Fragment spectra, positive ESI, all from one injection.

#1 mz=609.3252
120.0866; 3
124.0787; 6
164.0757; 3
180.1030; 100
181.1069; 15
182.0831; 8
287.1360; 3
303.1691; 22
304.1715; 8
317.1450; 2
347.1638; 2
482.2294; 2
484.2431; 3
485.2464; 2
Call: C33H45N4O7+; most likely C33H44N4O7 as [M+H]+. No structure assigned. Class: Tetrapyrroles and derivatives. tR 283 s.
Possible structures for C33H44N4O7 [M+H]+ (probability): CCC1=C(C)C(Cc2[nH]c(Cc3[nH]c(CC4NC(=O)C(C)=C4CCO)c(C)c3CCC(=O)O)c(CCC(=O)O)c2C)NC1=O, p=30%; CC=C1C(=O)NC(Cc2[nH]c(Cc3[nH]c(=CC4NC(=O)C(C)C4CC)c(=CO)c3CCC(=O)O)c(CCC(=O)O)c2C)C1C, p=4%; CCC1C(=O)NC(Cc2[nH]c(Cc3[nH]c(C=C4NC(=O)C(C)C4CC)c(C)c3CCC(=O)O)c(CCC(=O)O)c2C)C1=CO, p=4%; something else, p=62%
Assigned peaks: 180.1030 = C10H14NO2+; 182.0831 = C9H12NO3+

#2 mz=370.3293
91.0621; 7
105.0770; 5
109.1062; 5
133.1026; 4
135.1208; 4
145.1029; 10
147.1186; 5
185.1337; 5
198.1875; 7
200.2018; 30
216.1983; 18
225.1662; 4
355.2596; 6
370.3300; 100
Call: Unknown. tR 292 s.

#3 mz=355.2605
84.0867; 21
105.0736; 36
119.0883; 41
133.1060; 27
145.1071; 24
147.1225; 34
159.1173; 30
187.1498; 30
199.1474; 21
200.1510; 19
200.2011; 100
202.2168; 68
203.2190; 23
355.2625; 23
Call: The ion is C24H35O2+. This scan alone may not settle the call. Some main peaks are unassigned, so the spectrum may be mixed. tR 296 s.

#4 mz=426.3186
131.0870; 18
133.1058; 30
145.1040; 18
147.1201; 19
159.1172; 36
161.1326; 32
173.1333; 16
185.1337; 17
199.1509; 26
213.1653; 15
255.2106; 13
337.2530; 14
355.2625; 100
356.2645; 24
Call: The ion is C24H44NO5+. This scan alone may not settle the call. tR 297 s.

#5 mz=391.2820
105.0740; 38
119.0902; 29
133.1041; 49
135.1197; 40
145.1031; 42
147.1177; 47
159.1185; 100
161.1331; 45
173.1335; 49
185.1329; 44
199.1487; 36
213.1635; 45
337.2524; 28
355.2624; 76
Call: The ion is C24H39O4+. This scan alone may not settle the call. tR 300 s.

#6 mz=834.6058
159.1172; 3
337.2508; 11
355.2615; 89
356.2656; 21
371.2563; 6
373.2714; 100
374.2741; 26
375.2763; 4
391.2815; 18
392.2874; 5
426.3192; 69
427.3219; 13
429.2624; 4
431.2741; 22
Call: Ion formula probably C48H84NO10+. This ion alone may not settle the call. tR 300 s.

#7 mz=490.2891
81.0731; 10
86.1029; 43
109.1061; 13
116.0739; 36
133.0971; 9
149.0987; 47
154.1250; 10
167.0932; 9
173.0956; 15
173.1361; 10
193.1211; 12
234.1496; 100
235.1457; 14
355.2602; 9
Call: Ion formula probably C26H40N3O6+. This scan alone may not settle the call. tR 301 s.

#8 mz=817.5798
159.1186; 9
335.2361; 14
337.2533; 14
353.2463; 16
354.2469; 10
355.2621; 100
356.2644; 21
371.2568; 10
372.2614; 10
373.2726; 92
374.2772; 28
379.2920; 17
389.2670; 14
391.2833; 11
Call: The ion is C48H81O10+. This scan alone may not settle the call. tR 305 s.

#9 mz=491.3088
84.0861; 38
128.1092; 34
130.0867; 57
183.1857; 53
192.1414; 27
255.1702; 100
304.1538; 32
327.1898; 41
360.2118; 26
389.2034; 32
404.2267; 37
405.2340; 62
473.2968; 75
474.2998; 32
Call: Ion formula probably C27H43N2O6+. tR 306 s.

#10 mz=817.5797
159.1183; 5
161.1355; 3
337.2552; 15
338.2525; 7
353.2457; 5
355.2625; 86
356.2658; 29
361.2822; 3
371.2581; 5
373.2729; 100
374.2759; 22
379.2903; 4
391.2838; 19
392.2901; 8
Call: The ion is C48H81O10+. This scan alone may not settle the call. tR 308 s.

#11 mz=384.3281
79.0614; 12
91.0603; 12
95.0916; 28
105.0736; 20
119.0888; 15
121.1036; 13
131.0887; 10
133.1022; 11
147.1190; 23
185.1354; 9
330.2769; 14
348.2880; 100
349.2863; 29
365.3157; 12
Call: Fragments with one fitting formula: 133.1022 C10H13+. tR 308 s.

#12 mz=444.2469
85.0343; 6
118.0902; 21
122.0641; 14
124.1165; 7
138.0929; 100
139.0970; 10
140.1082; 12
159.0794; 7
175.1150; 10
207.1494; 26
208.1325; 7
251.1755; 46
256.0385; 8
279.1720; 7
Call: Ion formula probably C24H34N3O5+. tR 311 s.
Assigned peaks: 138.0929 = C8H12NO+; 140.1082 = C8H14NO+; 207.1494 = C12H19N2O+; 279.1720 = C15H23N2O3+ (C9H11NO2 lost)

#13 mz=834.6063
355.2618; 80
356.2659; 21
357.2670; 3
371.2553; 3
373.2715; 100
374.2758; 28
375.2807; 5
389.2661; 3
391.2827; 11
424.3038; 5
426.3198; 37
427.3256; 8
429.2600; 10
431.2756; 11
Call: Ion formula probably C48H84NO10+. This ion alone may not settle the call. tR 323 s.

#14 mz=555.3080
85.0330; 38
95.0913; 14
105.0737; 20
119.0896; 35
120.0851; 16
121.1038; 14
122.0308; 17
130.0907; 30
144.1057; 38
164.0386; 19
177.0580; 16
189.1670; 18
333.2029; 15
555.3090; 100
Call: No annotation. tR 331 s.

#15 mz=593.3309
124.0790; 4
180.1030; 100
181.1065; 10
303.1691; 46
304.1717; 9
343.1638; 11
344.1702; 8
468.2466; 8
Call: Tentatively Urobilinogen, CCC1=C(C)C(Cc2[nH]c(Cc3[nH]c(CC4NC(=O)C(C)=C4CC)c(C)c3CCC(=O)O)c(CCC(=O)O)c2C)NC1=O (C33H44N4O6, [M+H]+). Class: Tetrapyrroles and derivatives. tR 334 s.
Possible structures for C33H44N4O6 [M+H]+ (probability): Urobilinogen, CCC1=C(C)C(Cc2[nH]c(Cc3[nH]c(CC4NC(=O)C(C)=C4CC)c(C)c3CCC(=O)O)c(CCC(=O)O)c2C)NC1=O, p=65%; CCC1=C(C)C(Cc2[nH]c(Cc3[nH]c(CC4NC(=O)C(CC)=C4C)c(C)c3CCC(=O)O)c(CCC(=O)O)c2C)NC1=O, p=6%; something else, p=29%
Assigned peaks: 180.1030 = C10H14NO2+; 343.1638 = C14H23N4O6+

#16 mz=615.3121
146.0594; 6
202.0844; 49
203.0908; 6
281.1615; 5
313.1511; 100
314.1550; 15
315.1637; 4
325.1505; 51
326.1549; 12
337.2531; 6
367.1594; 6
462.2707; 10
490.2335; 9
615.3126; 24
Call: Likely Urobilinogen, CCC1=C(C)C(Cc2[nH]c(Cc3[nH]c(CC4NC(=O)C(C)=C4CC)c(C)c3CCC(=O)O)c(CCC(=O)O)c2C)NC1=O (C33H44N4O6, [M+Na]+). Class: Tetrapyrroles and derivatives. tR 334 s.
Possible structures for C33H44N4O6 [M+Na]+ (probability): Urobilinogen, CCC1=C(C)C(Cc2[nH]c(Cc3[nH]c(CC4NC(=O)C(C)=C4CC)c(C)c3CCC(=O)O)c(CCC(=O)O)c2C)NC1=O, p=71%; CCC1=C(C)C(Cc2[nH]c(Cc3[nH]c(CC4NC(=O)C(CC)=C4C)c(C)c3CCC(=O)O)c(CCC(=O)O)c2C)NC1=O, p=8%; something else, p=21%
Assigned peaks: 202.0844 = C10H13NNaO2+; 325.1505 = C12H22N4NaO5+; 490.2335 = C26H33N3NaO5+ (C7H11NO lost); 615.3126 = C33H44N4NaO6+ precursor

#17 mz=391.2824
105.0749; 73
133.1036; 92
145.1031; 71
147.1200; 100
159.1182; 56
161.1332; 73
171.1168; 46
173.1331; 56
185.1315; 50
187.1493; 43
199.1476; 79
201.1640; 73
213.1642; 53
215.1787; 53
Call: The ion is C24H39O4+. This scan alone may not settle the call. tR 341 s.

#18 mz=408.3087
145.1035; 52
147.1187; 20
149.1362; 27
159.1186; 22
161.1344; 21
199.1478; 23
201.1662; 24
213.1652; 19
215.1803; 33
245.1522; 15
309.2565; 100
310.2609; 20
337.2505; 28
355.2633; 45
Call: The ion is C24H42NO4+. This scan alone may not settle the call. tR 353 s.

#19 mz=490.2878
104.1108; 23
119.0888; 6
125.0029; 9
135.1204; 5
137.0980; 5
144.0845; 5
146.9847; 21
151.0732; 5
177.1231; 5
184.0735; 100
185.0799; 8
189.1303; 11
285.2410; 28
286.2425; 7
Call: Ion formula probably C22H46NNaO7P+. Class: Glycerophospholipids. tR 355 s.
Assigned peaks: 146.9847 = C4H4O4P+; 151.0732 = C7H12NaO2+; 185.0799 = C7H14NaO4+

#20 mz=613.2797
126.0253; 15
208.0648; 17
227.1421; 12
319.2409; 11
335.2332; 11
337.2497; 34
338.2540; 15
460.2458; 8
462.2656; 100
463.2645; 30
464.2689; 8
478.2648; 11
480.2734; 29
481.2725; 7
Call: [M+NH4]+ of C26H45NO10S2; a weak lead is 3-Sulfocholyltaurine, CC(CCC(=O)NCCS(=O)(=O)O)C1CCC2C3C(O)CC4CC(OS(=O)(=O)O)CCC4(C)C3CC(O)C12C or something close to it. Class: Steroids and steroid derivatives. This scan alone may not settle the call. tR 356 s.
Possible structures for C26H45NO10S2 [M+NH4]+ (probability): 3-Sulfocholyltaurine, CC(CCC(=O)NCCS(=O)(=O)O)C1CCC2C3C(O)CC4CC(OS(=O)(=O)O)CCC4(C)C3CC(O)C12C, p=25%; CC(CCC(=O)NCCS(=O)(=O)O)C1CCC2C3C(OS(=O)(=O)O)CC4CC(O)CCC4(C)C3CC(O)C12C, p=12%; CC(CCC(=O)NCCS(=O)(=O)O)C1CCC2C3C(O)CC4CC(O)CCC4(C)C3CC(OS(=O)(=O)O)C12C (in silico), p=3%; something else, p=60%
Assigned peaks: 126.0253 = C5H6N2S+•; 208.0648 = C7H14NO4S+; 337.2497 = C19H33N2O3+; 463.2645 = C25H39N2O4S+ (CH10O6S lost)

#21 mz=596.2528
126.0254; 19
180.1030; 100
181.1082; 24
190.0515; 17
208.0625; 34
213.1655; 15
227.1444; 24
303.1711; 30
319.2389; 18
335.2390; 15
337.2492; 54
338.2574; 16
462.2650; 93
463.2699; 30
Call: [M+H]+ of C26H45NO10S2; a weak lead is 3-Sulfocholyltaurine, CC(CCC(=O)NCCS(=O)(=O)O)C1CCC2C3C(O)CC4CC(OS(=O)(=O)O)CCC4(C)C3CC(O)C12C or something close to it. Class: Steroids and steroid derivatives. tR 357 s.
Possible structures for C26H45NO10S2 [M+H]+ (probability): 3-Sulfocholyltaurine, CC(CCC(=O)NCCS(=O)(=O)O)C1CCC2C3C(O)CC4CC(OS(=O)(=O)O)CCC4(C)C3CC(O)C12C, p=34%; CC(CCC(=O)NCCS(=O)(=O)O)C1CCC2C3C(OS(=O)(=O)O)CC4CC(O)CCC4(C)C3CC(O)C12C, p=6%; something else, p=60%
Assigned peaks: 180.1030 = C10H14NO2+; 190.0515 = C10H8NO3+; 208.0625 = C10H10NO4+; 213.1655 = C16H21+; 227.1444 = C16H19O+; 335.2390 = C24H31O+

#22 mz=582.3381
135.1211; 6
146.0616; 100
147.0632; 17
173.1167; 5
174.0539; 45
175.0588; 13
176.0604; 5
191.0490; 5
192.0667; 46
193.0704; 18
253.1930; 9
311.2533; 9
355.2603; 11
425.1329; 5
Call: C34H48NO7+; most likely C34H47NO7 as [M+H]+. No structure assigned. Class: Steroids and steroid derivatives. This scan alone may not settle the call. tR 357 s.
Possible structures for C34H47NO7 [M+H]+ (probability): CC(CCC(=O)O)C1CCC2C3C(O)CC4CC(OC(=O)CC5C(=O)Nc6ccccc65)CCC4(C)C3CC(O)C12C (in silico), p=13%; something else, p=87%
Assigned peaks: 146.0616 = C9H8NO+; 192.0667 = C10H10NO3+

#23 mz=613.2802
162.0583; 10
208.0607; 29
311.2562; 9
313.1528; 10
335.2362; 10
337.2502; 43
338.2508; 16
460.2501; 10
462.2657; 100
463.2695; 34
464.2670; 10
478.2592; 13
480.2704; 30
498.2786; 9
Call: [M+NH4]+ of C26H45NO10S2; a weak lead is 3-Sulfocholyltaurine, CC(CCC(=O)NCCS(=O)(=O)O)C1CCC2C3C(O)CC4CC(OS(=O)(=O)O)CCC4(C)C3CC(O)C12C or something close to it. Class: Steroids and steroid derivatives. This scan alone may not settle the call. tR 358 s.
Possible structures for C26H45NO10S2 [M+NH4]+ (probability): 3-Sulfocholyltaurine, CC(CCC(=O)NCCS(=O)(=O)O)C1CCC2C3C(O)CC4CC(OS(=O)(=O)O)CCC4(C)C3CC(O)C12C, p=22%; CC(CCC(=O)NCCS(=O)(=O)O)C1CCC2C3C(OS(=O)(=O)O)CC4CC(O)CCC4(C)C3CC(O)C12C, p=11%; something else, p=67%
Assigned peaks: 162.0583 = C6H12NO2S+; 208.0607 = C10H10NO4+; 313.1528 = C13H29O4S2+; 337.2502 = C19H33N2O3+; 460.2501 = C23H40O7S+•; 464.2670 = C25H38NO7+ (CH11NO3S2 lost)

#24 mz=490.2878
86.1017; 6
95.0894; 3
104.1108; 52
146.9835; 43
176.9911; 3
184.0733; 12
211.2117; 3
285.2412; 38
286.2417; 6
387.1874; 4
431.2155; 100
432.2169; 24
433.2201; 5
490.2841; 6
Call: The ion is C22H46NNaO7P+. This scan alone may not settle the call. tR 361 s.

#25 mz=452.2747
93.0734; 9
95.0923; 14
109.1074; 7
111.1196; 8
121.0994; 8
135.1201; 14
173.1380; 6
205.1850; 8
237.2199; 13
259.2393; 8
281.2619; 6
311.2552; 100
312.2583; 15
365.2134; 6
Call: The ion is C21H43NO7P+. tR 362 s.

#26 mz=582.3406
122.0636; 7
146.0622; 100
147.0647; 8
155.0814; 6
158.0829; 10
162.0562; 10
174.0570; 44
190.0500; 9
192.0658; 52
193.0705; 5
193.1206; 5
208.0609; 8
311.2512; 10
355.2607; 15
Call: The ion is C34H48NO7+. This scan alone may not settle the call. Some main peaks are unassigned, so the spectrum may be mixed. tR 363 s.

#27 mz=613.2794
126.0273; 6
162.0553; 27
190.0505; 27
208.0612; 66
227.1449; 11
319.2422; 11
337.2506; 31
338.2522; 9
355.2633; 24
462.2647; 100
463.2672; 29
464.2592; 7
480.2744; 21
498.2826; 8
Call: The ion is C26H49N2O10S2+. Class: Steroids and steroid derivatives. This scan alone may not settle the call. tR 365 s.
Assigned peaks: 162.0553 = C9H8NO2+; 190.0505 = C10H8NO3+; 208.0612 = C10H10NO4+; 227.1449 = C16H19O+; 319.2422 = C16H35N2O2S+; 337.2506 = C19H33N2O3+

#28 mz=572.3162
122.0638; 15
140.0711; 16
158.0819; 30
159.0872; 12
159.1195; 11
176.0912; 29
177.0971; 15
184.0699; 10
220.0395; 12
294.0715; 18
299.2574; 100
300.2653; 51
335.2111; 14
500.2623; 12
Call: Fragments with one fitting formula: 158.0819 C7H12NO3+, 140.0711 C7H10NO2+. tR 366 s.

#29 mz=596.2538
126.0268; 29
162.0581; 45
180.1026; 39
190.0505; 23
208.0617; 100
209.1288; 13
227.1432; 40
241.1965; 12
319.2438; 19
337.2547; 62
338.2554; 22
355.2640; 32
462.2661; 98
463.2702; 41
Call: Ion formula probably C26H46NO10S2+. tR 367 s.
Possible structures for C26H45NO10S2 [M+H]+ (probability): 3-Sulfocholyltaurine, CC(CCC(=O)NCCS(=O)(=O)O)C1CCC2C3C(O)CC4CC(OS(=O)(=O)O)CCC4(C)C3CC(O)C12C, p=13%; CC(CCC(=O)NCCS(=O)(=O)O)C1C(O)CC2C3C(O)CC4CC(OS(=O)(=O)O)CCC4(C)C3CCC21C (in silico), p=8%; something else, p=79%
Assigned peaks: 180.1026 = C10H14NO2+; 190.0505 = C10H8NO3+; 208.0617 = C10H10NO4+; 241.1965 = C18H25+; 319.2438 = C24H31+; 337.2547 = C24H33O+; 355.2640 = C24H35O2+

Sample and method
Organism: Mus musculus
Instrument: maXis 4G
Study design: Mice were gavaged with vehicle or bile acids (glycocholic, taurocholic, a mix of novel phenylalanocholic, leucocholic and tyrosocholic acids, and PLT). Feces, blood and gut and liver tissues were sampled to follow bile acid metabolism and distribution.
Extract: methanol-water (7:3)
Treatment: taurocholic acid gavage
Material: colon
Data set: Bile acids gavage experiment
